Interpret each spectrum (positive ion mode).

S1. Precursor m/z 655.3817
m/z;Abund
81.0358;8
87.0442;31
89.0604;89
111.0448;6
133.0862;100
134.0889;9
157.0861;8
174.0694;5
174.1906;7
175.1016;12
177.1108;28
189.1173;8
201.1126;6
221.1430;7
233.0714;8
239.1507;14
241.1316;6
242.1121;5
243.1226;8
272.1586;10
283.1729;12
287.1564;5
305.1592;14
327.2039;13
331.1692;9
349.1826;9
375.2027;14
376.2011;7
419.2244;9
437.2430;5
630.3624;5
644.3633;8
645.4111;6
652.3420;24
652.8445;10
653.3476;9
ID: Low-mass fragments fit 157.0861 C8H13O3+, 133.0862 C6H13O3+, 111.0448 C6H7O2+, 89.0604 C4H9O2+, 87.0442 C4H7O2+. Commonly read as 133.0862 (polyethylene glycol unit), 89.0604 (polyethylene glycol unit), though other structures fit. Observed at 2.6 min.

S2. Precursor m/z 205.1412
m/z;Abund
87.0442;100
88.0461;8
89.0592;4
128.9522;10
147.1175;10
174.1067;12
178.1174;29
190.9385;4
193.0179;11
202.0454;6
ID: Not annotated. Observed at 2.7 min.

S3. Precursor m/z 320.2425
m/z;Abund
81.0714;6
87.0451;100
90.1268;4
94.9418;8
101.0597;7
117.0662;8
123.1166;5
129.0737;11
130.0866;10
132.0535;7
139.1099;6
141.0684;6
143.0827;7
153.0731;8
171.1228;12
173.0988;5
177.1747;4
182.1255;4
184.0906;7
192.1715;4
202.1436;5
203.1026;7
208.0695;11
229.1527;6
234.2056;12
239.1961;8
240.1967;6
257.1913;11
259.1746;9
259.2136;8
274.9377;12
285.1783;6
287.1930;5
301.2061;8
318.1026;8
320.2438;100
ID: Low-mass fragments fit 130.0866 C6H12NO2+, 123.1166 C9H15+. Observed at 2.9 min.

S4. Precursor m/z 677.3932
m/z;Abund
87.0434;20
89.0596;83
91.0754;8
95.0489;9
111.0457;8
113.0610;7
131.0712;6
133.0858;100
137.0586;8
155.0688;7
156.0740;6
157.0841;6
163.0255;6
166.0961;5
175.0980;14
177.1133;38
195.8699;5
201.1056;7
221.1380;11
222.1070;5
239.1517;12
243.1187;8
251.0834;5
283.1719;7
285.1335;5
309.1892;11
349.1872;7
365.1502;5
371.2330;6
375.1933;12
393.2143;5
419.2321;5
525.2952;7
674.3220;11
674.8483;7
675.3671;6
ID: Tentative composition C32H53N8O8+. This spectrum alone may not be enough to confirm it. (p = 0.56). Observed at 2.6 min.

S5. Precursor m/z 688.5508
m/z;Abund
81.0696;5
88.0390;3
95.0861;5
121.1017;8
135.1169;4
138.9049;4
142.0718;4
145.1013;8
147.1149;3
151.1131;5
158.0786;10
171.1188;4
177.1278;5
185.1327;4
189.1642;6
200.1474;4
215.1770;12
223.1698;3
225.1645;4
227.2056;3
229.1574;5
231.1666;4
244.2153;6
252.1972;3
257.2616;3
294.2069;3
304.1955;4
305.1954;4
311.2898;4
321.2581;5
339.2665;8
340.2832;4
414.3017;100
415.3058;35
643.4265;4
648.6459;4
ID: Fragments: 414.3017 C26H40NO3+, 339.2665 C24H35O+, 189.1642 C14H21+, 177.1278 C12H17O+, 145.1013 C11H13+, 121.1017 C9H13+. Tentative composition C42H74NO6+. Class: Steroids and steroid derivatives. (p = 0.87). Observed at 8.4 min.

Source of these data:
Organism or sample type: Homo sapiens
MS platform: maXis
Preparation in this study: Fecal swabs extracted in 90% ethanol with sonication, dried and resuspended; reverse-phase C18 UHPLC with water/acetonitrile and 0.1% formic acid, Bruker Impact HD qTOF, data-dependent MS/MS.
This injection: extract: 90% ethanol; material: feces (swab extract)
Dataset: AMG 500 09202016
